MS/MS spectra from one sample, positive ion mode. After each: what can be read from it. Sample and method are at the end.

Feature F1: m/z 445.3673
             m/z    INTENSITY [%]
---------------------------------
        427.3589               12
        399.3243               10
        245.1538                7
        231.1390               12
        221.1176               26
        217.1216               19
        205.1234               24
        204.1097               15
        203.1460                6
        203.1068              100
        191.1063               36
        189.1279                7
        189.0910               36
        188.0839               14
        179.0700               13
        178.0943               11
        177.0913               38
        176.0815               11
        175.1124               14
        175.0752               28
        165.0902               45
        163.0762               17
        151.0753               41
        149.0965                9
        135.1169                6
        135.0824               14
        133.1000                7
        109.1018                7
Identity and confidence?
Best ion formula, uncertain: C29H49O3+. This scan alone may not settle the call. Eluted at 8.4 min.
Peak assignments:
- 427.3589: C29H47O2+ (loss of H2O)
- 399.3243: C27H43O2+ (loss of C2H6O)
- 245.1538: C16H21O2+
- 231.1390: C15H19O2+
- 221.1176: C13H17O3+
- 217.1216: C14H17O2+
- 203.1068: C13H15O2+
- 191.1063: C12H15O2+
- 189.1279: C13H17O+
- 189.0910: C12H13O2+
- 188.0839: C12H12O2+•
- 179.0700: C10H11O3+
- 177.0913: C11H13O2+
- 175.1124: C12H15O+
- 175.0752: C11H11O2+
- 165.0902: C10H13O2+
- 163.0762: C10H11O2+
- 151.0753: C9H11O2+
- 149.0965: C10H13O+
- 135.1169: C10H15+
- 109.1018: C8H13+

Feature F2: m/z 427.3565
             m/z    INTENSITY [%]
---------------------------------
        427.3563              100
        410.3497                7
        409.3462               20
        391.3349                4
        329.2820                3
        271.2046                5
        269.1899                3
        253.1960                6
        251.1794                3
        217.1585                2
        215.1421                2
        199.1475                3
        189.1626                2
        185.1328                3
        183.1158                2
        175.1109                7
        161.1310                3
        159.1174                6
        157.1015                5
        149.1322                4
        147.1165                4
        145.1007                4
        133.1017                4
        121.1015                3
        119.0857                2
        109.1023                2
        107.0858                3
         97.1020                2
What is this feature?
C29H47O2+; most likely C29H46O2 as [M+H]+. No structure assigned. Eluted at 8.5 min.
Peak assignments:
- 427.3563: precursor
- 409.3462: C29H45O+ (loss of H2O)
- 391.3349: C29H43+ (loss of 2 H2O)
- 329.2820: C23H37O+ (loss of C6H10O)
- 271.2046: C19H27O+ (loss of C10H20O)
- 269.1899: C19H25O+ (loss of C10H22O)
- 253.1960: C19H25+ (loss of C10H22O2)
- 217.1585: C15H21O+
- 215.1421: C15H19O+
- 199.1475: C15H19+
- 185.1328: C14H17+
- 183.1158: C14H15+
- 175.1109: C12H15O+
- 159.1174: C12H15+
- 157.1015: C12H13+
- 149.1322: C11H17+
- 147.1165: C11H15+
- 145.1007: C11H13+
- 133.1017: C10H13+
- 121.1015: C9H13+
- 119.0857: C9H11+
- 107.0858: C8H11+
- 97.1020: C7H13+

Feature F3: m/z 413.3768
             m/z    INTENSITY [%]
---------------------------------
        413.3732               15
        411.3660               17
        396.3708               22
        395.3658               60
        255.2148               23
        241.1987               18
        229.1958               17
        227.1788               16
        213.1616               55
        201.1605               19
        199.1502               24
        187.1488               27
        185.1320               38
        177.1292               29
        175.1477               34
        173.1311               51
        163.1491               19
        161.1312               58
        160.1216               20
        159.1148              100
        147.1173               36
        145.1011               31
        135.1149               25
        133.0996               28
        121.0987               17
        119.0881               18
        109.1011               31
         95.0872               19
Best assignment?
Composition C29H49O+; not identified further. This scan alone may not settle the call. Eluted at 8.5 min.

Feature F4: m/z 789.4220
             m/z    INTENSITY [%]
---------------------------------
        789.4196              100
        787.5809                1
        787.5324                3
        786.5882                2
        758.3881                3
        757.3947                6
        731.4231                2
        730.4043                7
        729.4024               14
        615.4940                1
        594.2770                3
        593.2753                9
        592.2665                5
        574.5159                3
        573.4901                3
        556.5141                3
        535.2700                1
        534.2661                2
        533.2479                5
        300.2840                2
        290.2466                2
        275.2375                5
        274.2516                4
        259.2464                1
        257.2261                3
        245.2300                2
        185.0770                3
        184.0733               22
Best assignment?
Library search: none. No formula scored well. Neutral losses: CH4O to 757.3947, C2H4O2 to 729.4024. Eluted at 8.5 min.

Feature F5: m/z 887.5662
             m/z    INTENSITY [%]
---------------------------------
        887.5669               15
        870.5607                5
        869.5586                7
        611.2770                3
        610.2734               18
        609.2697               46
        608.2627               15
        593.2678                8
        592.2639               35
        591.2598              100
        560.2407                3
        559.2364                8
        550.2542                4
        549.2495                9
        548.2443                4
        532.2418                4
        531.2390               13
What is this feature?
Best ion formula, uncertain: C55H75N4O6+. Another ion of the same compound would help confirm this. Eluted at 8.5 min.
Peak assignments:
- 887.5669: precursor
- 869.5586: C55H73N4O5+ (loss of H2O)
- 609.2697: C35H37N4O6+
- 608.2627: C35H36N4O6+•
- 591.2598: C35H35N4O5+
- 559.2364: C34H31N4O4+
- 549.2495: C33H33N4O4+
- 531.2390: C33H31N4O3+

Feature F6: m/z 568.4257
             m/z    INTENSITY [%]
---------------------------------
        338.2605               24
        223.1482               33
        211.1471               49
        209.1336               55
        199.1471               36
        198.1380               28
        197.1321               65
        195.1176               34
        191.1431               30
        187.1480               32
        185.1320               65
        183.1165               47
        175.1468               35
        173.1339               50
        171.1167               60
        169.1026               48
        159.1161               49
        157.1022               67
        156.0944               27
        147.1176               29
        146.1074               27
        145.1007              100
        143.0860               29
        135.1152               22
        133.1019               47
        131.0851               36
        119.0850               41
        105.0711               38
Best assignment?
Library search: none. No formula scored well. By mass alone: 171.1167 C13H15+, 159.1161 C12H15+, 145.1007 C11H13+, 143.0860 C11H11+, 131.0851 C10H11+, 119.0850 C9H11+. Eluted at 8.5 min.

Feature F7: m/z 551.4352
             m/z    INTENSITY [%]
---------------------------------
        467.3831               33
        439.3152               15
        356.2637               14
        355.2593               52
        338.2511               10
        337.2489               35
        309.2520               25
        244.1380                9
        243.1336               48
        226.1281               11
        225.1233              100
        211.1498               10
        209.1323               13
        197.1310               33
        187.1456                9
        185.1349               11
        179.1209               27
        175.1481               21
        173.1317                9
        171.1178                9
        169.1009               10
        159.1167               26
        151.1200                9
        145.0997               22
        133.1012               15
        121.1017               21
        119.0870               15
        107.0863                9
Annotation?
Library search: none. No formula scored well. By mass alone: 173.1317 C13H17+, 169.1009 C13H13+, 159.1167 C12H15+, 133.1012 C10H13+, 121.1017 C9H13+. Eluted at 8.5 min.

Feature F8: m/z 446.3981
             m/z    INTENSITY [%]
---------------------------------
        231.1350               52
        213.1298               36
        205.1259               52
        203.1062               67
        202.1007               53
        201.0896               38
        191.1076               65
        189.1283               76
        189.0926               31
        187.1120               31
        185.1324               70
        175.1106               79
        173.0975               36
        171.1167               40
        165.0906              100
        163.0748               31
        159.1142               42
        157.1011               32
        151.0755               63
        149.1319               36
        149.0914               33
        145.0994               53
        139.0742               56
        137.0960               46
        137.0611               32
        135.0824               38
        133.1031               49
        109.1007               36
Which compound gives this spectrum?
Best ion formula, uncertain: C29H52NO2+. This scan alone may not settle the call. Eluted at 8.5 min.

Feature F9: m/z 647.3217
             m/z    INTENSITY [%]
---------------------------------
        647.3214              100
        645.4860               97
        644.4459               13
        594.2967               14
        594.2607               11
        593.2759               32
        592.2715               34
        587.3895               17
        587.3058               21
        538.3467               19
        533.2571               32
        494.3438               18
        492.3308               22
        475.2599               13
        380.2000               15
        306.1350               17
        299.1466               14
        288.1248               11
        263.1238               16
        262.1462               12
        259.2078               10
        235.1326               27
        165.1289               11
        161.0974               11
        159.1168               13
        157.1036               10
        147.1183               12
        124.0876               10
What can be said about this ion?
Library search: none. No formula scored well. By mass alone: 159.1168 C12H15+. Eluted at 8.5 min.

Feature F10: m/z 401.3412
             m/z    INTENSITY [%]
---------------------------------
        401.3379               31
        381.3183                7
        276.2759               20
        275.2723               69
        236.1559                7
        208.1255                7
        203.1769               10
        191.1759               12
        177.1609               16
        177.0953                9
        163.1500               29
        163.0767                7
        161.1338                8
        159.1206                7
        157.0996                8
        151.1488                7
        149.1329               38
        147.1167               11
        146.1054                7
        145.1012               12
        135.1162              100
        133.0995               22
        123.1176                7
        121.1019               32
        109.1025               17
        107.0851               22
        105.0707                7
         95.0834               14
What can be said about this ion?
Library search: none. Formula candidates: C27H45O2+ (score 0.77, explains 50%). Under C27H45O2+: fragments: 275.2723 C20H35+, 151.1488 C11H19+, 149.1329 C11H17+, 147.1167 C11H15+, 145.1012 C11H13+, 135.1162 C10H15+, 123.1176 C9H15+, 121.1019 C9H13+, 107.0851 C8H11+, 105.0707 C8H9+. Eluted at 8.6 min.

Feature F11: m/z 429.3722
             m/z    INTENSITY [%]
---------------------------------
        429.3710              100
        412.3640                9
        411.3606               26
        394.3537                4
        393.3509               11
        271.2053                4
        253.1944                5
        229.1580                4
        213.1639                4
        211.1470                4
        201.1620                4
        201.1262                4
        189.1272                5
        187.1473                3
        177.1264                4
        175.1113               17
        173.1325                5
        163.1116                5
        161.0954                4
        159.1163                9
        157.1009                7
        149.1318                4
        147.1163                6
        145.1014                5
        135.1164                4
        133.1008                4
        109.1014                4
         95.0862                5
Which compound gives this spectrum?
[M+H]+ of C29H48O2; a weak lead is CCC(CCC(C)C1CCC2C3C(=O)C=C4CC(O)CCC4(C)C3CCC12C)C(C)C or something close to it. Eluted at 8.6 min.
Structure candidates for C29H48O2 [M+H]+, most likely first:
- 0.35 CCC(CCC(C)C1CCC2C3C(=O)C=C4CC(O)CCC4(C)C3CCC12C)C(C)C
- 0.07 CCC(CCC(C)C1CCC2C3C(C=O)=C4CC(O)CCC4(C)C3CCC12C)C(C)C
- 0.05 Stigmastane-3,6-dione, CCC(CCC(C)C1CCC2C3CC(=O)C4CC(=O)CCC4(C)C3CCC12C)C(C)C
- 0.53 none of these
Peak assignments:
- 429.3710: precursor
- 411.3606: C29H47O+ (loss of H2O)
- 393.3509: C29H45+ (loss of 2 H2O)
- 271.2053: C19H27O+ (loss of C10H22O)
- 229.1580: C16H21O+
- 213.1639: C16H21+
- 211.1470: C16H19+
- 201.1262: C14H17O+
- 189.1272: C13H17O+
- 187.1473: C14H19+
- 177.1264: C12H17O+
- 175.1113: C12H15O+
- 173.1325: C13H17+
- 163.1116: C11H15O+
- 161.0954: C11H13O+
- 159.1163: C12H15+
- 157.1009: C12H13+
- 149.1318: C11H17+
- 147.1163: C11H15+
- 145.1014: C11H13+
- 135.1164: C10H15+
- 133.1008: C10H13+
- 109.1014: C8H13+
- 95.0862: C7H11+

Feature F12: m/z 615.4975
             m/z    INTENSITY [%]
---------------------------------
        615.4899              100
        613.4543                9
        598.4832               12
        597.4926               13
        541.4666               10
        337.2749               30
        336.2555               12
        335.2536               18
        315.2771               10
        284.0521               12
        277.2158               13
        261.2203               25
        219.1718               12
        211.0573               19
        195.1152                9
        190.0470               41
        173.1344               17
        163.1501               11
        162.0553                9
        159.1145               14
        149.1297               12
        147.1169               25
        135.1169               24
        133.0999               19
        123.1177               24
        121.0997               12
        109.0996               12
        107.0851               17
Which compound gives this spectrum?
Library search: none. No formula scored well. By mass alone: 147.1169 C11H15+, 135.1169 C10H15+, 107.0851 C8H11+. Eluted at 8.6 min.

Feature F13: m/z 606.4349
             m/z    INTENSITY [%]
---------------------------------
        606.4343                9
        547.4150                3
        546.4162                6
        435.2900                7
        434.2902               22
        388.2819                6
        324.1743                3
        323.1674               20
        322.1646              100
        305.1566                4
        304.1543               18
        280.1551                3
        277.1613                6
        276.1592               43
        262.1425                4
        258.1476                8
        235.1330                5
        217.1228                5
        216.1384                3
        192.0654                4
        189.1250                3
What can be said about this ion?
Best ion formula, uncertain: C35H60NO7+. This scan alone may not settle the call. Eluted at 8.6 min.
Peak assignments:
- 606.4343: precursor
- 546.4162: C33H56NO5+ (loss of C2H4O2)
- 434.2902: C25H40NO5+ (loss of C10H20O2)
- 322.1646: C17H24NO5+
- 304.1543: C17H22NO4+
- 276.1592: C16H22NO3+
- 258.1476: C16H20NO2+
- 235.1330: C14H19O3+
- 217.1228: C14H17O2+

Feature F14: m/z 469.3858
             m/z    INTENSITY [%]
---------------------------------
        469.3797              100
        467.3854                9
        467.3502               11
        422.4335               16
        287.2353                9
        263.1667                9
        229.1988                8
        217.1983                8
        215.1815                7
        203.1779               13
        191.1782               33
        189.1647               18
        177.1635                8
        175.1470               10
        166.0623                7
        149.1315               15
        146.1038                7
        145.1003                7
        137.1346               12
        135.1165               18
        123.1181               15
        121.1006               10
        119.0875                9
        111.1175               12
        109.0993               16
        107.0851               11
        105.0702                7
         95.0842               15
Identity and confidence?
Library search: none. No formula scored well. By mass alone: 145.1003 C11H13+, 135.1165 C10H15+, 121.1006 C9H13+, 111.1175 C8H15+, 107.0851 C8H11+, 105.0702 C8H9+. Eluted at 8.6 min.

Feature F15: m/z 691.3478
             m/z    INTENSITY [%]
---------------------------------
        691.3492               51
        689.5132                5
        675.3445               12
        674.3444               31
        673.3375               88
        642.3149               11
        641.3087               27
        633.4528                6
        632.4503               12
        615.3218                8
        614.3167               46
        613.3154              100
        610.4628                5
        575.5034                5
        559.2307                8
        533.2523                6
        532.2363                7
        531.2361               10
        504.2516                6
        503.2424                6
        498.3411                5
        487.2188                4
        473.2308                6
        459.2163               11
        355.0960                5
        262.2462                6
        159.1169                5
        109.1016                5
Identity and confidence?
Best ion formula, uncertain: C41H47N4O6+. Eluted at 8.6 min.
Peak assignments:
- 691.3492: precursor
- 674.3444: C41H46N4O5+•
- 673.3375: C41H45N4O5+ (loss of H2O)
- 641.3087: C40H41N4O4+ (loss of CH6O2)
- 613.3154: C39H41N4O3+ (loss of C2H6O3)
- 559.2307: C34H31N4O4+ (loss of C7H16O2)
- 533.2523: C33H33N4O3+ (loss of C8H14O3)
- 504.2516: C34H34NO3+ (loss of C7H13N3O3)
- 159.1169: C12H15+
- 109.1016: C8H13+

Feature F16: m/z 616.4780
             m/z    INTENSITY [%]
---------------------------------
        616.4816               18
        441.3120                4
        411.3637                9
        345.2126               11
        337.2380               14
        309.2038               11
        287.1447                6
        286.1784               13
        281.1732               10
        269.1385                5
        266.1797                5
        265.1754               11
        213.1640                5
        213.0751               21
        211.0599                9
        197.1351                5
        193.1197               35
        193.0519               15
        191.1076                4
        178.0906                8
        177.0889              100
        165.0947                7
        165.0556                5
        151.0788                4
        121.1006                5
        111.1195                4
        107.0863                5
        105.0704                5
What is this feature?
Likely siloxane background ion. This scan alone may not settle the call. Eluted at 8.7 min.

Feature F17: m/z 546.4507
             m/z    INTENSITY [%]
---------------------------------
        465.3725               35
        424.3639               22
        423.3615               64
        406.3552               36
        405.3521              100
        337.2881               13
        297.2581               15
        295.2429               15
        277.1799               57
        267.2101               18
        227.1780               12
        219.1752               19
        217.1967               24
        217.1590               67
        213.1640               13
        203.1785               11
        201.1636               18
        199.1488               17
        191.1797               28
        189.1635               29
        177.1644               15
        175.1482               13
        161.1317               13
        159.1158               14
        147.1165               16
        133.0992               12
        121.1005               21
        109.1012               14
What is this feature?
C34H60NO4+; most likely C34H56O4 as [M+NH4]+. No structure assigned. Eluted at 8.7 min.
Peak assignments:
- 465.3725: C32H49O2+ (loss of C2H11NO2)
- 297.2581: C22H33+
- 295.2429: C22H31+
- 277.1799: C17H25O3+
- 267.2101: C20H27+
- 227.1780: C17H23+
- 219.1752: C15H23O+
- 217.1590: C15H21O+
- 213.1640: C16H21+
- 203.1785: C15H23+
- 201.1636: C15H21+
- 199.1488: C15H19+
- 191.1797: C14H23+
- 189.1635: C14H21+
- 177.1644: C13H21+
- 175.1482: C13H19+
- 161.1317: C12H17+
- 159.1158: C12H15+
- 147.1165: C11H15+
- 121.1005: C9H13+
- 109.1012: C8H13+

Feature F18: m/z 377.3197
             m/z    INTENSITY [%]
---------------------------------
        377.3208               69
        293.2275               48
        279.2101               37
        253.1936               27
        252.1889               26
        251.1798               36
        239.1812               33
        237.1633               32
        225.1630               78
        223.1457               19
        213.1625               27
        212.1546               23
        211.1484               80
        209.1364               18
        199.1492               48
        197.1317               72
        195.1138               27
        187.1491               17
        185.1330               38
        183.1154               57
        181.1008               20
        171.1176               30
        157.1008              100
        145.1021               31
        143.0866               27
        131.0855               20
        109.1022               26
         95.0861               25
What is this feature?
Best ion formula, uncertain: C28H41+. Eluted at 8.7 min.
Peak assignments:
- 377.3208: precursor
- 293.2275: C22H29+ (loss of C6H12)
- 279.2101: C21H27+ (loss of C7H14)
- 253.1936: C19H25+ (loss of C9H16)
- 251.1798: C19H23+ (loss of C9H18)
- 237.1633: C18H21+ (loss of C10H20)
- 225.1630: C17H21+ (loss of C11H20)
- 213.1625: C16H21+ (loss of C12H20)
- 211.1484: C16H19+ (loss of C12H22)
- 197.1317: C15H17+ (loss of C13H24)
- 185.1330: C14H17+ (loss of C14H24)
- 181.1008: C14H13+ (loss of C14H28)
- 171.1176: C13H15+
- 157.1008: C12H13+
- 131.0855: C10H11+
- 95.0861: C7H11+

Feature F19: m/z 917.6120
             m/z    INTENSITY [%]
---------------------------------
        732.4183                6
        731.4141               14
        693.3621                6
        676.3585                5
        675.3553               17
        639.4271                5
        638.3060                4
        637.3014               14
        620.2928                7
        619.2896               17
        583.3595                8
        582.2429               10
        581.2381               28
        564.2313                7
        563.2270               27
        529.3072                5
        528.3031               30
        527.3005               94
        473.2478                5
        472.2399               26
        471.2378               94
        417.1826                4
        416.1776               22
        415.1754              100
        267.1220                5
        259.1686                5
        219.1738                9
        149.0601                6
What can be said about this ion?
[M+H]+ of C56H84O10; best candidate, uncertain: CC(C)(C)c1cc(CCC(=O)OCC(CO)(COC(=O)CCc2cc(C(C)(C)C)c(O)c(C(C)(C)C)c2)COC(=O)CCc2cc(C(C)(C)C)c(O)c(C(C)(C)C)c2)cc(C(C)(C)C)c1O. This scan alone may not settle the call. Eluted at 8.7 min.
Structure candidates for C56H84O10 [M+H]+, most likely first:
- 0.60 CC(C)(C)c1cc(CCC(=O)OCC(CO)(COC(=O)CCc2cc(C(C)(C)C)c(O)c(C(C)(C)C)c2)COC(=O)CCc2cc(C(C)(C)C)c(O)c(C(C)(C)C)c2)cc(C(C)(C)C)c1O
- 0.40 none of these
Peak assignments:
- 731.4141: C44H59O9+ (loss of C12H26O)
- 693.3621: C40H53O10+
- 675.3553: C40H51O9+
- 639.4271: C39H59O7+
- 637.3014: C36H45O10+
- 619.2896: C36H43O9+
- 583.3595: C35H51O7+
- 581.2381: C32H37O10+
- 563.2270: C32H35O9+
- 527.3005: C31H43O7+
- 473.2478: C34H33O2+
- 471.2378: C27H35O7+
- 415.1754: C23H27O7+
- 267.1220: C14H19O5+
- 259.1686: C17H23O2+
- 219.1738: C15H23O+
- 149.0601: C9H9O2+

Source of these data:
Organism: Atta texana
MS platform: maXis
Extract: dichloromethane-methanol (2:1)
Material: fungus garden
Method: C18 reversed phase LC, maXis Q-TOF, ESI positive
Setting: fungus garden layer A
Title: 3D Atta texana fungus garden deconstruction - raw data
